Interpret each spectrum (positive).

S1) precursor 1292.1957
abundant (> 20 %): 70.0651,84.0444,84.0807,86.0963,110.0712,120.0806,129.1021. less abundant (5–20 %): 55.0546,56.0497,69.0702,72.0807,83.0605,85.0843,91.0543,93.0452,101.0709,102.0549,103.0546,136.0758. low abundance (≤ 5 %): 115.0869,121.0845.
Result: Low-mass fragments fit 136.0758 C8H10NO+, 129.1021 C6H13N2O+, 120.0806 C8H10N+, 110.0712 C5H8N3+, 103.0546 C8H7+, 102.0549 C4H8NO2+, 101.0709 C4H9N2O+, 93.0452 C5H5N2+, 91.0543 C7H7+, 86.0963 C5H12N+, 84.0807 C5H10N+, 84.0444 C4H6NO+, 83.0605 C4H7N2+, 72.0807 C4H10N+, 70.0651 C4H8N+, 69.0702 C5H9+, 56.0497 C3H6N+, 55.0546 C4H7+. Often a marker: 136.0758 (tyrosine immonium), 120.0806 (phenylalanine immonium), 110.0712 (histidine immonium); isomers are possible. Formula: undetermined. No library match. RT 5.0 min.

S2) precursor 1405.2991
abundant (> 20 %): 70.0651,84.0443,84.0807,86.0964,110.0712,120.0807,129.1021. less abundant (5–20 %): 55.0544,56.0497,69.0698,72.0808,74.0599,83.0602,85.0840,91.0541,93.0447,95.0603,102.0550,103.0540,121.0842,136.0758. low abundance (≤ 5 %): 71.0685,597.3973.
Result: Low-mass fragments fit 136.0758 C8H10NO+, 129.1021 C6H13N2O+, 120.0807 C8H10N+, 110.0712 C5H8N3+, 103.0540 C8H7+, 102.0550 C4H8NO2+, 95.0603 C5H7N2+, 93.0447 C5H5N2+, 91.0541 C7H7+, 86.0964 C5H12N+, 84.0807 C5H10N+, 84.0443 C4H6NO+, 83.0602 C4H7N2+, 74.0599 C3H8NO+, 72.0808 C4H10N+, 70.0651 C4H8N+, 69.0698 C5H9+, 56.0497 C3H6N+, 55.0544 C4H7+. Often a marker: 136.0758 (tyrosine immonium), 120.0807 (phenylalanine immonium), 110.0712 (histidine immonium); isomers are possible. Formula: undetermined. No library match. RT 5.0 min.

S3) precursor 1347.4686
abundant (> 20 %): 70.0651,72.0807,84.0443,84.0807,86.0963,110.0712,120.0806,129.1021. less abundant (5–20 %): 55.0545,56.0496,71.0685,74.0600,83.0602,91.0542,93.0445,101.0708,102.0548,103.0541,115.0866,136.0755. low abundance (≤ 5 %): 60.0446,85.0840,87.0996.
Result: Low-mass fragments fit 136.0755 C8H10NO+, 129.1021 C6H13N2O+, 120.0806 C8H10N+, 115.0866 C5H11N2O+, 110.0712 C5H8N3+, 103.0541 C8H7+, 102.0548 C4H8NO2+, 101.0708 C4H9N2O+, 93.0445 C5H5N2+, 91.0542 C7H7+, 86.0963 C5H12N+, 84.0807 C5H10N+, 84.0443 C4H6NO+, 83.0602 C4H7N2+, 74.0600 C3H8NO+, 72.0807 C4H10N+, 70.0651 C4H8N+, 56.0496 C3H6N+, 55.0545 C4H7+. Often a marker: 136.0755 (tyrosine immonium), 120.0806 (phenylalanine immonium), 110.0712 (histidine immonium); isomers are possible. Formula: undetermined. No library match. RT 5.0 min.

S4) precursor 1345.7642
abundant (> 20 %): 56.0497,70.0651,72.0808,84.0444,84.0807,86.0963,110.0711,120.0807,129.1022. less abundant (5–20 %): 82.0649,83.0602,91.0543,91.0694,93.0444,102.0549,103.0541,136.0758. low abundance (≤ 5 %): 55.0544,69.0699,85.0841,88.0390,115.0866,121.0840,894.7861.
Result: Low-mass fragments fit 136.0758 C8H10NO+, 129.1022 C6H13N2O+, 120.0807 C8H10N+, 110.0711 C5H8N3+, 103.0541 C8H7+, 102.0549 C4H8NO2+, 93.0444 C5H5N2+, 91.0543 C7H7+, 86.0963 C5H12N+, 84.0807 C5H10N+, 84.0444 C4H6NO+, 83.0602 C4H7N2+, 82.0649 C5H8N+, 72.0808 C4H10N+, 70.0651 C4H8N+, 56.0497 C3H6N+. Often a marker: 136.0758 (tyrosine immonium), 120.0807 (phenylalanine immonium), 110.0711 (histidine immonium); isomers are possible. Formula: undetermined. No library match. RT 5.0 min.

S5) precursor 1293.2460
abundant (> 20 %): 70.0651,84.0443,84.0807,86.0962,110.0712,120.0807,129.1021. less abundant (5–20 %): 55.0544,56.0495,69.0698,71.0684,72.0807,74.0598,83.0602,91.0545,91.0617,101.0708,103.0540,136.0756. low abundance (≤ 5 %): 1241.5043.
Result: Low-mass fragments fit 136.0756 C8H10NO+, 129.1021 C6H13N2O+, 120.0807 C8H10N+, 110.0712 C5H8N3+, 103.0540 C8H7+, 101.0708 C4H9N2O+, 91.0545 C7H7+, 86.0962 C5H12N+, 84.0807 C5H10N+, 84.0443 C4H6NO+, 83.0602 C4H7N2+, 74.0598 C3H8NO+, 72.0807 C4H10N+, 70.0651 C4H8N+, 69.0698 C5H9+, 56.0495 C3H6N+, 55.0544 C4H7+. Often a marker: 120.0807 (phenylalanine immonium), 110.0712 (histidine immonium), 86.0962 (leucine or isoleucine immonium); isomers are possible. Formula: undetermined. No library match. RT 4.9 min.

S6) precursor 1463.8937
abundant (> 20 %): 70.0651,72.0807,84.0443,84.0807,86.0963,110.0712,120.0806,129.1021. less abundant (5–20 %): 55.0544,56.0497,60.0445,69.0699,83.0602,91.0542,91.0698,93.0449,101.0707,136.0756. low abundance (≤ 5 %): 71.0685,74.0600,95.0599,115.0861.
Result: Low-mass fragments fit 136.0756 C8H10NO+, 129.1021 C6H13N2O+, 120.0806 C8H10N+, 110.0712 C5H8N3+, 101.0707 C4H9N2O+, 93.0449 C5H5N2+, 91.0542 C7H7+, 86.0963 C5H12N+, 84.0807 C5H10N+, 84.0443 C4H6NO+, 83.0602 C4H7N2+, 72.0807 C4H10N+, 70.0651 C4H8N+, 69.0699 C5H9+, 60.0445 C2H6NO+, 56.0497 C3H6N+, 55.0544 C4H7+. Often a marker: 136.0756 (tyrosine immonium), 120.0806 (phenylalanine immonium), 110.0712 (histidine immonium); isomers are possible. Formula: undetermined. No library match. RT 5.0 min.

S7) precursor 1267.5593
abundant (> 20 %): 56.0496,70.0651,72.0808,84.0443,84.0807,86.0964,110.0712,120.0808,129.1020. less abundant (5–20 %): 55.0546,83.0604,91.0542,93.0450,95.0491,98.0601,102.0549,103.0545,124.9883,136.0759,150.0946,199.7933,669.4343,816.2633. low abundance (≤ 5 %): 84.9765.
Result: Low-mass fragments fit 136.0759 C8H10NO+, 129.1020 C6H13N2O+, 120.0808 C8H10N+, 110.0712 C5H8N3+, 103.0545 C8H7+, 102.0549 C4H8NO2+, 98.0601 C5H8NO+, 95.0491 C6H7O+, 93.0450 C5H5N2+, 91.0542 C7H7+, 86.0964 C5H12N+, 84.0807 C5H10N+, 84.0443 C4H6NO+, 83.0604 C4H7N2+, 72.0808 C4H10N+, 70.0651 C4H8N+, 56.0496 C3H6N+, 55.0546 C4H7+. Often a marker: 120.0808 (phenylalanine immonium), 110.0712 (histidine immonium), 86.0964 (leucine or isoleucine immonium); isomers are possible. Formula: undetermined. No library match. RT 5.0 min.

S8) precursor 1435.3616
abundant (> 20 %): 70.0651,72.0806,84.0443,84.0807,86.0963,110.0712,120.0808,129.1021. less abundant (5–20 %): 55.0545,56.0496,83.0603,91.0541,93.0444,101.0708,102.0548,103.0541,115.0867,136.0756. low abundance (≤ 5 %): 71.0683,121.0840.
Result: Low-mass fragments fit 136.0756 C8H10NO+, 129.1021 C6H13N2O+, 120.0808 C8H10N+, 115.0867 C5H11N2O+, 110.0712 C5H8N3+, 103.0541 C8H7+, 102.0548 C4H8NO2+, 101.0708 C4H9N2O+, 93.0444 C5H5N2+, 91.0541 C7H7+, 86.0963 C5H12N+, 84.0807 C5H10N+, 84.0443 C4H6NO+, 83.0603 C4H7N2+, 72.0806 C4H10N+, 70.0651 C4H8N+, 56.0496 C3H6N+, 55.0545 C4H7+. Often a marker: 136.0756 (tyrosine immonium), 120.0808 (phenylalanine immonium), 110.0712 (histidine immonium); isomers are possible. Formula: undetermined. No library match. RT 5.0 min.

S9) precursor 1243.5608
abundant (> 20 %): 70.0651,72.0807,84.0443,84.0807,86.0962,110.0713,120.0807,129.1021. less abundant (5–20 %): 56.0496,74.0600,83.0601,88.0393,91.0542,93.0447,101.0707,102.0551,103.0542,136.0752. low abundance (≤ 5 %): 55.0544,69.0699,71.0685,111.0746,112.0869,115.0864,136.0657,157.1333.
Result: Low-mass fragments fit 136.0752 C8H10NO+, 129.1021 C6H13N2O+, 120.0807 C8H10N+, 110.0713 C5H8N3+, 103.0542 C8H7+, 102.0551 C4H8NO2+, 101.0707 C4H9N2O+, 93.0447 C5H5N2+, 91.0542 C7H7+, 88.0393 C3H6NO2+, 86.0962 C5H12N+, 84.0807 C5H10N+, 84.0443 C4H6NO+, 83.0601 C4H7N2+, 74.0600 C3H8NO+, 72.0807 C4H10N+, 70.0651 C4H8N+, 56.0496 C3H6N+. Often a marker: 136.0752 (tyrosine immonium), 120.0807 (phenylalanine immonium), 110.0713 (histidine immonium); isomers are possible. Formula: undetermined. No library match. RT 4.9 min.

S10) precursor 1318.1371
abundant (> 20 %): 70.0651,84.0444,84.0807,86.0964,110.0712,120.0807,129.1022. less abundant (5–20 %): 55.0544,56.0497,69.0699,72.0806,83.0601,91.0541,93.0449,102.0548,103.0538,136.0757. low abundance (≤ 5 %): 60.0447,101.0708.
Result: Low-mass fragments fit 136.0757 C8H10NO+, 129.1022 C6H13N2O+, 120.0807 C8H10N+, 110.0712 C5H8N3+, 103.0538 C8H7+, 102.0548 C4H8NO2+, 93.0449 C5H5N2+, 91.0541 C7H7+, 86.0964 C5H12N+, 84.0807 C5H10N+, 84.0444 C4H6NO+, 83.0601 C4H7N2+, 72.0806 C4H10N+, 70.0651 C4H8N+, 69.0699 C5H9+, 56.0497 C3H6N+, 55.0544 C4H7+. Often a marker: 136.0757 (tyrosine immonium), 120.0807 (phenylalanine immonium), 110.0712 (histidine immonium); isomers are possible. Formula: undetermined. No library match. RT 5.0 min.

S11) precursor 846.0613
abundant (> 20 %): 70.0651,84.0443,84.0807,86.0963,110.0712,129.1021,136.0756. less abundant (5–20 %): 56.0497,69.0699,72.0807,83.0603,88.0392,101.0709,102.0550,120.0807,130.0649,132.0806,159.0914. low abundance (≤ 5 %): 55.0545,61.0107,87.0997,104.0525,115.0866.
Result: Low-mass fragments fit 159.0914 C10H11N2+, 136.0756 C8H10NO+, 132.0806 C9H10N+, 130.0649 C9H8N+, 129.1021 C6H13N2O+, 120.0807 C8H10N+, 110.0712 C5H8N3+, 102.0550 C4H8NO2+, 101.0709 C4H9N2O+, 88.0392 C3H6NO2+, 86.0963 C5H12N+, 84.0807 C5H10N+, 84.0443 C4H6NO+, 83.0603 C4H7N2+, 72.0807 C4H10N+, 70.0651 C4H8N+, 69.0699 C5H9+, 56.0497 C3H6N+. Often a marker: 136.0756 (tyrosine immonium), 110.0712 (histidine immonium), 86.0963 (leucine or isoleucine immonium); isomers are possible. Formula: undetermined. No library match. RT 5.0 min.

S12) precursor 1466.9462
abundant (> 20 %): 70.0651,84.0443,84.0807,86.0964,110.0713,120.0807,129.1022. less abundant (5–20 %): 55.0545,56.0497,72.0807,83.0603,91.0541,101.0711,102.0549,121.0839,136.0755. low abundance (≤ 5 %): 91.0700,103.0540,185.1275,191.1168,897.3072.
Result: Low-mass fragments fit 136.0755 C8H10NO+, 129.1022 C6H13N2O+, 120.0807 C8H10N+, 110.0713 C5H8N3+, 102.0549 C4H8NO2+, 101.0711 C4H9N2O+, 91.0541 C7H7+, 86.0964 C5H12N+, 84.0807 C5H10N+, 84.0443 C4H6NO+, 83.0603 C4H7N2+, 72.0807 C4H10N+, 70.0651 C4H8N+, 56.0497 C3H6N+, 55.0545 C4H7+. Often a marker: 120.0807 (phenylalanine immonium), 110.0713 (histidine immonium), 86.0964 (leucine or isoleucine immonium); isomers are possible. Formula: undetermined. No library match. RT 5.0 min.

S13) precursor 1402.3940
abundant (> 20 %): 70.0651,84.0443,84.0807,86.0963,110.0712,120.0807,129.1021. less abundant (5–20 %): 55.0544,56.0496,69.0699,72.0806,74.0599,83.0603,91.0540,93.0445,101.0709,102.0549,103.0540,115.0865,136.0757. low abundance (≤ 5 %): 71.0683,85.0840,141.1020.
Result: Low-mass fragments fit 136.0757 C8H10NO+, 129.1021 C6H13N2O+, 120.0807 C8H10N+, 115.0865 C5H11N2O+, 110.0712 C5H8N3+, 103.0540 C8H7+, 102.0549 C4H8NO2+, 101.0709 C4H9N2O+, 93.0445 C5H5N2+, 91.0540 C7H7+, 86.0963 C5H12N+, 84.0807 C5H10N+, 84.0443 C4H6NO+, 83.0603 C4H7N2+, 74.0599 C3H8NO+, 72.0806 C4H10N+, 70.0651 C4H8N+, 69.0699 C5H9+, 56.0496 C3H6N+, 55.0544 C4H7+. Often a marker: 136.0757 (tyrosine immonium), 120.0807 (phenylalanine immonium), 110.0712 (histidine immonium); isomers are possible. Formula: undetermined. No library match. RT 5.0 min.

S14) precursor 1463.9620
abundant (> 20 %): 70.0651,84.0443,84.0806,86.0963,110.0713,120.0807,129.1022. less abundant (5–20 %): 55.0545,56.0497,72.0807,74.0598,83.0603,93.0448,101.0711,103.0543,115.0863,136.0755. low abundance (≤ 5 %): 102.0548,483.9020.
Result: Low-mass fragments fit 136.0755 C8H10NO+, 129.1022 C6H13N2O+, 120.0807 C8H10N+, 115.0863 C5H11N2O+, 110.0713 C5H8N3+, 103.0543 C8H7+, 101.0711 C4H9N2O+, 93.0448 C5H5N2+, 86.0963 C5H12N+, 84.0806 C5H10N+, 84.0443 C4H6NO+, 83.0603 C4H7N2+, 74.0598 C3H8NO+, 72.0807 C4H10N+, 70.0651 C4H8N+, 56.0497 C3H6N+, 55.0545 C4H7+. Often a marker: 120.0807 (phenylalanine immonium), 110.0713 (histidine immonium), 86.0963 (leucine or isoleucine immonium); isomers are possible. Formula: undetermined. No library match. RT 5.0 min.

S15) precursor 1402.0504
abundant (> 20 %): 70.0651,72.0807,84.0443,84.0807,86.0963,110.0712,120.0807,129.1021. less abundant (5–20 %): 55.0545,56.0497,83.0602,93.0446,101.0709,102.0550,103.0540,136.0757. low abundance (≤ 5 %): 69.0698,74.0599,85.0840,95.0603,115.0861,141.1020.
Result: Low-mass fragments fit 136.0757 C8H10NO+, 129.1021 C6H13N2O+, 120.0807 C8H10N+, 110.0712 C5H8N3+, 103.0540 C8H7+, 102.0550 C4H8NO2+, 101.0709 C4H9N2O+, 93.0446 C5H5N2+, 86.0963 C5H12N+, 84.0807 C5H10N+, 84.0443 C4H6NO+, 83.0602 C4H7N2+, 72.0807 C4H10N+, 70.0651 C4H8N+, 56.0497 C3H6N+, 55.0545 C4H7+. Often a marker: 136.0757 (tyrosine immonium), 120.0807 (phenylalanine immonium), 110.0712 (histidine immonium); isomers are possible. Formula: undetermined. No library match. RT 4.9 min.

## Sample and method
Organism or sample type: Mus musculus
Acquired on: Q Exactive
Preparation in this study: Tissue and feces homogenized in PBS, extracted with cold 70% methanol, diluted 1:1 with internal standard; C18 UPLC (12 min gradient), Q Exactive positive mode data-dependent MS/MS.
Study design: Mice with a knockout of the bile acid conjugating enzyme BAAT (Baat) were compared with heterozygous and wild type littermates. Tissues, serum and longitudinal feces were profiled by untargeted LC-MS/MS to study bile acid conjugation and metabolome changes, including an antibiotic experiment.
Extract: 70% methanol
Material: feces
Genotype: wild type
Data set: BAAT knockout mouse metabolome
MassIVE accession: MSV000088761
